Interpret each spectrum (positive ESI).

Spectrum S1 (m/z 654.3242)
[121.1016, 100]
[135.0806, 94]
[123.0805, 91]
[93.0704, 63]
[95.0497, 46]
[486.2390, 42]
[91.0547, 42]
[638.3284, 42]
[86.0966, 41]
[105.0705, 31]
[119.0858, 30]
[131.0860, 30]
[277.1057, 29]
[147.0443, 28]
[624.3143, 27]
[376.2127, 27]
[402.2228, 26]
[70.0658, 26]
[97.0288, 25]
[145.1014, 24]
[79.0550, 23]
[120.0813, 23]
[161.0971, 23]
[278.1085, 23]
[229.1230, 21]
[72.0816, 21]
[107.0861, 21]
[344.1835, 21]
Precursor loses CH2O to 624.3143. Small ions: 145.1014 C11H13+, 135.0806 C9H11O+, 131.0860 C10H11+, 123.0805 C8H11O+, 121.1016 C9H13+, 120.0813 C8H10N+, 119.0858 C9H11+, 107.0861 C8H11+, 105.0705 C8H9+, 97.0288 C5H5O2+, 95.0497 C6H7O+, 93.0704 C7H9+, 91.0547 C7H7+, 86.0966 C5H12N+, 79.0550 C6H7+, 70.0658 C4H8N+. Candidate ion formulas, none certain: C34H49NNaO10+ (score 0.11, explains 95%). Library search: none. It comes off at 9.8 min.

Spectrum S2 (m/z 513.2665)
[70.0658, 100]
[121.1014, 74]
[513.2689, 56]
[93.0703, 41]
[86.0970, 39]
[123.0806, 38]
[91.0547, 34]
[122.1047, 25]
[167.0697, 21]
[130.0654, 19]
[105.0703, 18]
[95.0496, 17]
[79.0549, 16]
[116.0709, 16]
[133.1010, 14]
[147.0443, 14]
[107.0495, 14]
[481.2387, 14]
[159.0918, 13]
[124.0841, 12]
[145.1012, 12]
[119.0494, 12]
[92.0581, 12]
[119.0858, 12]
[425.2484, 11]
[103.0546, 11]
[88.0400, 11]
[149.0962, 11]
Small ions: 159.0918 C10H11N2+, 149.0962 C10H13O+, 145.1012 C11H13+, 133.1010 C10H13+, 130.0654 C9H8N+, 123.0806 C8H11O+, 121.1014 C9H13+, 119.0858 C9H11+, 116.0709 C5H10NO2+, 107.0495 C7H7O+, 105.0703 C8H9+, 103.0546 C8H7+, 95.0496 C6H7O+, 93.0703 C7H9+, 91.0547 C7H7+, 88.0400 C3H6NO2+, 86.0970 C5H12N+, 79.0549 C6H7+, 70.0658 C4H8N+. Candidate ion formulas, none certain: C22H37N6O8+ (score 0.34, explains 88%). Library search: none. It comes off at 9.8 min.

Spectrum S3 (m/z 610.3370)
[121.1013, 100] [C9H13+]
[93.0703, 76] [C7H9+]
[91.0547, 60] [C7H7+]
[122.1047, 48]
[135.0805, 38] [C9H11O+]
[94.0737, 28]
[123.0806, 24] [C8H11O+]
[79.0549, 22] [C6H7+]
[105.0702, 22] [C8H9+]
[95.0496, 21] [C6H7O+]
[92.0580, 20]
[119.0494, 20] [C8H7O+]
[107.0859, 17] [C8H11+]
[119.0857, 16] [C9H11+]
[131.0856, 16] [C10H11+]
[136.0839, 15]
[117.0701, 14] [C9H9+]
[149.0962, 14] [C10H13O+]
[145.1012, 13] [C11H13+]
[147.0440, 13] [C9H7O2+]
[97.0288, 13] [C5H5O2+]
[121.0649, 12] [C8H9O+]
[137.0598, 12] [C8H9O2+]
[107.0494, 12] [C7H7O+]
[133.1012, 11] [C10H13+]
[120.0526, 10]
[95.0860, 10] [C7H11+]
[70.0658, 10] [C4H8N+]
Tentative composition C35H48NO8+. A better scan would help confirm this. (p = 0.75). It comes off at 9.8 min.

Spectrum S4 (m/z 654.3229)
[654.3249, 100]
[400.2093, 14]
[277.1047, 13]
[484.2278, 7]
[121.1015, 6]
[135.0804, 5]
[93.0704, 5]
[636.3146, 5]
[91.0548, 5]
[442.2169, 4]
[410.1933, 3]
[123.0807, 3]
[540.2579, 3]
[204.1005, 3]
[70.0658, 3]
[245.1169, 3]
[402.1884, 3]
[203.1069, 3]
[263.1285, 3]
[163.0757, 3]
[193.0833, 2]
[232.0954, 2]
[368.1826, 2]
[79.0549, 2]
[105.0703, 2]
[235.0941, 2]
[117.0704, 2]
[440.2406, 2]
Precursor loses H2O to 636.3146. Candidate ion formulas, none certain: C27H54NNaO13P+ (score 0.64, explains 100%). If right, neutral C27H54NO13P, [M+Na]+. Under C27H54NNaO13P+: fragment formulas: 636.3146 C27H52NNaO12P+, 540.2579 C23H43NO11P+, 484.2278 C18H40NNaO10P+, 442.2169 C16H38NNaO9P+, 402.1884 C15H33NO9P+, 400.2093 C16H35NO8P+, 368.1826 C13H32NNaO7P+, 263.1285 C15H19O4+, 245.1169 C15H17O3+, 203.1069 C13H15O2+, 193.0833 C9H14NaO3+, 163.0757 C10H11O2+, 135.0804 C9H11O+, 123.0807 C8H11O+, 121.1015 C9H13+, 117.0704 C9H9+, 105.0703 C8H9+, 93.0704 C7H9+, 91.0548 C7H7+, 79.0549 C6H7+, 70.0658 C4H8N+. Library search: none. It comes off at 9.8 min.

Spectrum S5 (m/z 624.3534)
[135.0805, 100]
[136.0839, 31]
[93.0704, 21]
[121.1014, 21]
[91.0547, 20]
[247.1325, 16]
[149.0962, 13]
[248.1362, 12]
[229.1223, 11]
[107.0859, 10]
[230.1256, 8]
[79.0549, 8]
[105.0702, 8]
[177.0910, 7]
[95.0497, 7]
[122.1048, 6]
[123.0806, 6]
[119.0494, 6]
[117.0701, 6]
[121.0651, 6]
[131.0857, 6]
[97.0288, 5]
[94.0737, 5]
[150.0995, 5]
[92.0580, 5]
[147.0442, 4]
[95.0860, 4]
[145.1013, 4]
Small ions: 149.0962 C10H13O+, 135.0805 C9H11O+, 131.0857 C10H11+, 123.0806 C8H11O+, 121.1014 C9H13+, 121.0651 C8H9O+, 117.0701 C9H9+, 107.0859 C8H11+, 105.0702 C8H9+, 97.0288 C5H5O2+, 95.0497 C6H7O+, 93.0704 C7H9+, 91.0547 C7H7+, 79.0549 C6H7+. Formula: undetermined. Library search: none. It comes off at 9.8 min.

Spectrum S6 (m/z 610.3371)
[121.1014, 100] [C9H13+]
[93.0704, 73] [C7H9+]
[91.0547, 51] [C7H7+]
[122.1047, 46]
[135.0805, 32] [C9H11O+]
[94.0737, 27]
[79.0548, 22] [C6H7+]
[95.0496, 22] [C6H7O+]
[92.0581, 21]
[119.0494, 21] [C8H7O+]
[105.0703, 20] [C8H9+]
[123.0806, 20] [C8H11O+]
[136.0839, 15]
[107.0859, 15] [C8H11+]
[131.0857, 15] [C10H11+]
[119.0857, 13] [C9H11+]
[149.0962, 12] [C10H13O+]
[137.0597, 12] [C8H9O2+]
[117.0702, 12] [C9H9+]
[145.1013, 12] [C11H13+]
[147.0441, 11] [C9H7O2+]
[121.0650, 11] [C8H9O+]
[205.1227, 11] [C13H17O2+]
[97.0288, 10] [C5H5O2+]
[95.0860, 10] [C7H11+]
[81.0705, 10] [C6H9+]
[107.0495, 10] [C7H7O+]
[133.1013, 10] [C10H13+]
Tentative composition C35H48NO8+. A better scan would help confirm this. (p = 0.73). It comes off at 9.8 min.

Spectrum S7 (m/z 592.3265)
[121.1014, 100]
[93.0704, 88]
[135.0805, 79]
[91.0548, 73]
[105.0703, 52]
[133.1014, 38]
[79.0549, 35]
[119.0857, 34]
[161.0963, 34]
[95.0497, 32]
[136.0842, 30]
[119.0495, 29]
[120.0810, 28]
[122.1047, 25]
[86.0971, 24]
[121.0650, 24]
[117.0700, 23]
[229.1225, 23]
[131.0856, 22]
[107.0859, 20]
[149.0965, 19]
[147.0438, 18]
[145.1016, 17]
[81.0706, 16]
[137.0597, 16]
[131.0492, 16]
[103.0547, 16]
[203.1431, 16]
Candidate ion formulas, none certain: C35H46NO7+ (score 0.74, explains 92%). Under C35H46NO7+: assigned ions: 229.1225 C15H17O2+, 203.1431 C14H19O+, 161.0963 C11H13O+, 149.0965 C10H13O+, 147.0438 C9H7O2+, 145.1016 C11H13+, 137.0597 C8H9O2+, 135.0805 C9H11O+, 133.1014 C10H13+, 131.0856 C10H11+, 131.0492 C9H7O+, 121.1014 C9H13+, 121.0650 C8H9O+, 120.0810 C8H10N+, 119.0857 C9H11+, 119.0495 C8H7O+, 117.0700 C9H9+, 107.0859 C8H11+, 105.0703 C8H9+, 103.0547 C8H7+, 95.0497 C6H7O+, 93.0704 C7H9+, 91.0548 C7H7+, 86.0971 C5H12N+, 81.0706 C6H9+, 79.0549 C6H7+. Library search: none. It comes off at 9.9 min.

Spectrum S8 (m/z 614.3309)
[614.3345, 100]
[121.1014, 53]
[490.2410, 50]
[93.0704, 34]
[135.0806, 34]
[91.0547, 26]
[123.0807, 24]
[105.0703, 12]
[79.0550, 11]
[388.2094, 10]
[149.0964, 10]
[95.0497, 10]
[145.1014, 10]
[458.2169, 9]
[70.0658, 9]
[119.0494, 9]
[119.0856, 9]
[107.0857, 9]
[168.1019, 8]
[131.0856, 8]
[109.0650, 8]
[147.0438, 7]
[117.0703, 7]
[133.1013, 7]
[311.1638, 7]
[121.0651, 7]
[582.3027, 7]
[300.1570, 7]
Small ions: 149.0964 C10H13O+, 145.1014 C11H13+, 135.0806 C9H11O+, 133.1013 C10H13+, 131.0856 C10H11+, 123.0807 C8H11O+, 121.1014 C9H13+, 121.0651 C8H9O+, 119.0856 C9H11+, 117.0703 C9H9+, 109.0650 C7H9O+, 107.0857 C8H11+, 105.0703 C8H9+, 95.0497 C6H7O+, 93.0704 C7H9+, 91.0547 C7H7+, 70.0658 C4H8N+. Candidate ion formulas, none certain: C27H53NO12P+ (score 0.47, explains 100%). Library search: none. It comes off at 9.9 min.

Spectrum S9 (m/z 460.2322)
[121.1014, 100] [C9H13+]
[93.0704, 60] [C7H9+]
[97.0289, 22] [C5H5O2+]
[145.1013, 22] [C11H13+]
[105.0703, 21] [C8H9+]
[147.1168, 21] [C11H15+]
[95.0496, 21] [C6H7O+]
[91.0548, 20] [C7H7+]
[141.0546, 19] [C7H9O3+]
[133.1013, 19] [C10H13+]
[123.0806, 19] [C8H11O+]
[285.1486, 18] [C18H21O3+ loss of C7H13NO4]
[119.0858, 17] [C9H11+]
[149.0960, 16] [C10H13O+]
[107.0860, 15] [C8H11+]
[131.0856, 14] [C10H11+]
[158.0814, 14] [C7H12NO3+]
[267.1385, 12] [C18H19O2+ loss of C7H15NO5]
[83.0497, 11] [C5H7O+]
[111.0444, 11] [C6H7O2+]
[79.0549, 11] [C6H7+]
[81.0705, 10] [C6H9+]
[95.0860, 10] [C7H11+]
[157.1013, 10] [C12H13+]
[139.0390, 9] [C7H7O3+]
[71.0135, 8] [C3H3O2+]
[239.1434, 8] [C17H19O+]
[107.0495, 8] [C7H7O+]
Tentative composition C25H34NO7+. This ion alone may not settle the call. (p = 0.61). It comes off at 9.9 min.

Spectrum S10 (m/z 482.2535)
[121.1014, 100] [C9H13+]
[139.0390, 85] [C7H7O3+]
[93.0704, 64] [C7H9+]
[91.0547, 53] [C7H7+]
[123.0807, 37] [C8H11O+]
[109.0652, 36] [C7H9O+]
[105.0703, 25] [C8H9+]
[95.0496, 24] [C6H7O+]
[79.0548, 22] [C6H7+]
[145.1012, 19] [C11H13+]
[119.0857, 19] [C9H11+]
[119.0494, 17] [C8H7O+]
[147.1170, 17] [C11H15+]
[111.0444, 16] [C6H7O2+]
[131.0857, 16] [C10H11+]
[110.0684, 16]
[107.0495, 16] [C7H7O+]
[137.0597, 15] [C8H9O2+]
[133.1013, 14] [C10H13+]
[81.0705, 13] [C6H9+]
[149.0960, 13] [C10H13O+]
[147.0440, 13] [C9H7O2+]
[107.0860, 12] [C8H11+]
[83.0498, 11] [C5H7O+]
[117.0701, 11] [C9H9+]
[95.0860, 11] [C7H11+]
[103.0547, 10] [C8H7+]
[122.1047, 10]
Tentative composition C28H36NO6+. This ion alone may not settle the call. (p = 0.52). It comes off at 10.0 min.

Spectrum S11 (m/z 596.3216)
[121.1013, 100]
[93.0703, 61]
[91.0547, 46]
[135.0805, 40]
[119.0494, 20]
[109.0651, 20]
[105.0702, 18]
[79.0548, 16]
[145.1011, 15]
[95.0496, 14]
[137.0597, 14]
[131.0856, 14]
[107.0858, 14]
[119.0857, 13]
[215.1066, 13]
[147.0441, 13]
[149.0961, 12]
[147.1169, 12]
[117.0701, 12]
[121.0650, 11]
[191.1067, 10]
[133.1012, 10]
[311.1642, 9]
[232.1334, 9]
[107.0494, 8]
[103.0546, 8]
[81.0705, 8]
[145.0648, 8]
Candidate ion formulas, none certain: C34H46NO8+ (score 0.80, explains 100%). Under C34H46NO8+: fragments: 311.1642 C20H23O3+, 232.1334 C14H18NO2+, 215.1066 C14H15O2+, 191.1067 C12H15O2+, 149.0961 C10H13O+, 147.1169 C11H15+, 147.0441 C9H7O2+, 145.1011 C11H13+, 145.0648 C10H9O+, 137.0597 C8H9O2+, 135.0805 C9H11O+, 133.1012 C10H13+, 131.0856 C10H11+, 121.1013 C9H13+, 121.0650 C8H9O+, 119.0857 C9H11+, 119.0494 C8H7O+, 117.0701 C9H9+, 109.0651 C7H9O+, 107.0858 C8H11+, 107.0494 C7H7O+, 105.0702 C8H9+, 103.0546 C8H7+, 95.0496 C6H7O+, 93.0703 C7H9+, 91.0547 C7H7+, 81.0705 C6H9+, 79.0548 C6H7+. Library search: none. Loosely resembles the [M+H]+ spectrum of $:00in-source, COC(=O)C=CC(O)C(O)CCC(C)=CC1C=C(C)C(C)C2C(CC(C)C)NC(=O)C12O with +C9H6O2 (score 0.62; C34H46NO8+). It comes off at 10.0 min.

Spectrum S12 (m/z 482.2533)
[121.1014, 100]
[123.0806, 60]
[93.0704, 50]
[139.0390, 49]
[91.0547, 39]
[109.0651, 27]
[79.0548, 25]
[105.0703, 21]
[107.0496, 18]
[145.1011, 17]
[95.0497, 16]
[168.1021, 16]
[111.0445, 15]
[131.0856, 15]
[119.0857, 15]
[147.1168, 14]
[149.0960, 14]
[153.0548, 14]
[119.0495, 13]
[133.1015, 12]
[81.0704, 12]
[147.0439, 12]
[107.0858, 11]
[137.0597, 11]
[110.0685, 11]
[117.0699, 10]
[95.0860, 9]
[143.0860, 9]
Candidate ion formulas, none certain: C28H36NO6+ (score 0.81, explains 100%). Under C28H36NO6+: assigned ions: 168.1021 C9H14NO2+, 153.0548 C8H9O3+, 149.0960 C10H13O+, 147.1168 C11H15+, 147.0439 C9H7O2+, 145.1011 C11H13+, 143.0860 C11H11+, 139.0390 C7H7O3+, 137.0597 C8H9O2+, 133.1015 C10H13+, 131.0856 C10H11+, 123.0806 C8H11O+, 121.1014 C9H13+, 119.0857 C9H11+, 119.0495 C8H7O+, 117.0699 C9H9+, 111.0445 C6H7O2+, 109.0651 C7H9O+, 107.0858 C8H11+, 107.0496 C7H7O+, 105.0703 C8H9+, 95.0860 C7H11+, 95.0497 C6H7O+, 93.0704 C7H9+, 91.0547 C7H7+, 81.0704 C6H9+, 79.0548 C6H7+. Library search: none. It comes off at 10.0 min.

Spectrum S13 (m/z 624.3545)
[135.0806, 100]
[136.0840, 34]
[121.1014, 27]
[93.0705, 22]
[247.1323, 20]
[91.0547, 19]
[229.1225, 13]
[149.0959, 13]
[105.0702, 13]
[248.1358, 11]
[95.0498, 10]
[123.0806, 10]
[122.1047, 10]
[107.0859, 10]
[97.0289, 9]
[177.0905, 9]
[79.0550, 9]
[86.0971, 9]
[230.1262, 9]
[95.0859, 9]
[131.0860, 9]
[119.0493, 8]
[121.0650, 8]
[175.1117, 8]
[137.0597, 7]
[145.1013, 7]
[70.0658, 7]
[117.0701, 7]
Small ions: 145.1013 C11H13+, 135.0806 C9H11O+, 131.0860 C10H11+, 123.0806 C8H11O+, 121.1014 C9H13+, 121.0650 C8H9O+, 117.0701 C9H9+, 107.0859 C8H11+, 105.0702 C8H9+, 97.0289 C5H5O2+, 95.0859 C7H11+, 95.0498 C6H7O+, 93.0705 C7H9+, 91.0547 C7H7+, 86.0971 C5H12N+, 79.0550 C6H7+, 70.0658 C4H8N+. Formula: undetermined. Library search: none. It comes off at 10.0 min.

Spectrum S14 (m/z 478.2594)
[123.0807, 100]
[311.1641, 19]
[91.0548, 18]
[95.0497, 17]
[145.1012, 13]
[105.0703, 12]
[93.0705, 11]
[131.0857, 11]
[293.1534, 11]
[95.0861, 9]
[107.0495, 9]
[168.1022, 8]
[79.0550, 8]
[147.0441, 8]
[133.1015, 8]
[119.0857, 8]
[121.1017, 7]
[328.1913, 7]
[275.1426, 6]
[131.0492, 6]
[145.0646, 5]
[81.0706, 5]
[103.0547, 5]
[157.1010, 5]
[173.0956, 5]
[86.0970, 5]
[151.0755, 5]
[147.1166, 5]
Candidate ion formulas, none certain: C29H36NO5+ (score 0.73, explains 96%). If right, neutral C29H35NO5, [M+H]+. Under C29H36NO5+: fragment formulas: 328.1913 C20H26NO3+, 311.1641 C20H23O3+, 293.1534 C20H21O2+, 275.1426 C20H19O+, 173.0956 C12H13O+, 168.1022 C9H14NO2+, 157.1010 C12H13+, 151.0755 C9H11O2+, 147.1166 C11H15+, 147.0441 C9H7O2+, 145.1012 C11H13+, 145.0646 C10H9O+, 133.1015 C10H13+, 131.0857 C10H11+, 131.0492 C9H7O+, 123.0807 C8H11O+, 121.1017 C9H13+, 119.0857 C9H11+, 107.0495 C7H7O+, 105.0703 C8H9+, 103.0547 C8H7+, 95.0861 C7H11+, 95.0497 C6H7O+, 93.0705 C7H9+, 91.0548 C7H7+, 86.0970 C5H12N+, 81.0706 C6H9+, 79.0550 C6H7+. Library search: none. It comes off at 10.1 min.

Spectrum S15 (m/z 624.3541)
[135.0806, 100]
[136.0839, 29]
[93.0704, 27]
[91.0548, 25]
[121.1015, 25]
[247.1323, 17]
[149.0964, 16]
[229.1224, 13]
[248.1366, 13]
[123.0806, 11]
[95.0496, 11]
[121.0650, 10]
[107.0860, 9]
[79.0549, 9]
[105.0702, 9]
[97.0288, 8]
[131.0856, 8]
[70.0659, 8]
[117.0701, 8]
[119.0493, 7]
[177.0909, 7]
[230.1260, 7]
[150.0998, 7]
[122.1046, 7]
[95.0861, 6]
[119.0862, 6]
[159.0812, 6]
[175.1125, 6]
Small ions: 149.0964 C10H13O+, 135.0806 C9H11O+, 131.0856 C10H11+, 123.0806 C8H11O+, 121.1015 C9H13+, 121.0650 C8H9O+, 119.0862 C9H11+, 117.0701 C9H9+, 107.0860 C8H11+, 105.0702 C8H9+, 97.0288 C5H5O2+, 95.0861 C7H11+, 95.0496 C6H7O+, 93.0704 C7H9+, 91.0548 C7H7+, 79.0549 C6H7+. Formula: undetermined. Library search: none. It comes off at 10.1 min.

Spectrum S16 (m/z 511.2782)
[70.0658, 100] [C4H8N+]
[283.1292, 40] [C13H19N2O5+]
[116.0709, 40] [C5H10NO2+]
[86.0970, 36] [C5H12N+]
[123.0806, 21] [C8H11O+]
[121.1015, 6] [C9H13+]
[124.0840, 5]
[91.0547, 5] [C7H7+]
[283.1646, 5]
[93.0704, 5] [C7H9+]
[105.0703, 4]
[145.1013, 4]
[117.0705, 4]
[72.0814, 3]
[119.0858, 3]
[160.0758, 3]
[95.0862, 3]
[239.1399, 3]
[120.0811, 3]
[147.0445, 3]
[79.0549, 3]
[145.0650, 3]
[173.0597, 2]
[95.0499, 2]
[229.1557, 2]
[133.1011, 2]
[396.2117, 2]
[103.0549, 2]
Tentative composition C29H39N2O6+. A better scan would help confirm this. (p = 0.73). It comes off at 10.1 min.

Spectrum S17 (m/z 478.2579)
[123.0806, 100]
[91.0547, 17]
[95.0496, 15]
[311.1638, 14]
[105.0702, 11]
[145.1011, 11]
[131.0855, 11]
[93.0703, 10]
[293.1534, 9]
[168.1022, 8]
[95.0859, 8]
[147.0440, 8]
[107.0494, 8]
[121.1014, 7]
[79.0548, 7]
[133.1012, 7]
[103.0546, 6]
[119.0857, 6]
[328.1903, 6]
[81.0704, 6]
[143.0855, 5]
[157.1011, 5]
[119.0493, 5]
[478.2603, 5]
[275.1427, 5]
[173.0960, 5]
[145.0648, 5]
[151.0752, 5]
Small ions: 157.1011 C12H13+, 145.1011 C11H13+, 143.0855 C11H11+, 133.1012 C10H13+, 131.0855 C10H11+, 123.0806 C8H11O+, 121.1014 C9H13+, 119.0857 C9H11+, 107.0494 C7H7O+, 105.0702 C8H9+, 103.0546 C8H7+, 95.0859 C7H11+, 95.0496 C6H7O+, 93.0703 C7H9+, 91.0547 C7H7+, 81.0704 C6H9+, 79.0548 C6H7+. Candidate ion formulas, none certain: C29H36NO5+ (score 0.34, explains 100%). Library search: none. It comes off at 10.1 min.

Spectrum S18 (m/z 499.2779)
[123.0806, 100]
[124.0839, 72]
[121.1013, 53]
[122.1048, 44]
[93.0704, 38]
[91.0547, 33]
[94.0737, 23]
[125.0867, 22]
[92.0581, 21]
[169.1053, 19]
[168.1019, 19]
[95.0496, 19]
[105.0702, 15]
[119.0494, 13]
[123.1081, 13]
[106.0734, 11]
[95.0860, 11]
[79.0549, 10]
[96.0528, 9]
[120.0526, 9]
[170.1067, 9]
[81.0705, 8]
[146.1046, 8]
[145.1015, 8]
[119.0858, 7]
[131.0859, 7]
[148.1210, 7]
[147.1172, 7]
Small ions: 147.1172 C11H15+, 145.1015 C11H13+, 131.0859 C10H11+, 123.0806 C8H11O+, 121.1013 C9H13+, 119.0858 C9H11+, 105.0702 C8H9+, 95.0860 C7H11+, 95.0496 C6H7O+, 93.0704 C7H9+, 91.0547 C7H7+, 81.0705 C6H9+, 79.0549 C6H7+. Formula: undetermined. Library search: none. It comes off at 10.1 min.

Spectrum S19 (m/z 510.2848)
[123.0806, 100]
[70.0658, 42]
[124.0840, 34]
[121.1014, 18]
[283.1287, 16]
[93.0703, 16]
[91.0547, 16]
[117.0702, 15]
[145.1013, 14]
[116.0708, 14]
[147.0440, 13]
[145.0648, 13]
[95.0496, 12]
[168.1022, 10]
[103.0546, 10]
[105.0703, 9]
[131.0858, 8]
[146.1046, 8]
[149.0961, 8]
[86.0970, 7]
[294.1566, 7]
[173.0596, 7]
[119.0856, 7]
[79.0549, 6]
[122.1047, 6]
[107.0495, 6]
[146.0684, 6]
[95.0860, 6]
Small ions: 149.0961 C10H13O+, 145.1013 C11H13+, 131.0858 C10H11+, 123.0806 C8H11O+, 121.1014 C9H13+, 119.0856 C9H11+, 117.0702 C9H9+, 116.0708 C5H10NO2+, 107.0495 C7H7O+, 105.0703 C8H9+, 103.0546 C8H7+, 95.0860 C7H11+, 95.0496 C6H7O+, 93.0703 C7H9+, 91.0547 C7H7+, 86.0970 C5H12N+, 79.0549 C6H7+, 70.0658 C4H8N+. Formula: undetermined. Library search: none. It comes off at 10.1 min.

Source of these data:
Organism or sample type: Streptomyces cattleya
MS platform: Q Exactive
This injection: genotype: wild type; medium: R5A; extract: PBS
Project: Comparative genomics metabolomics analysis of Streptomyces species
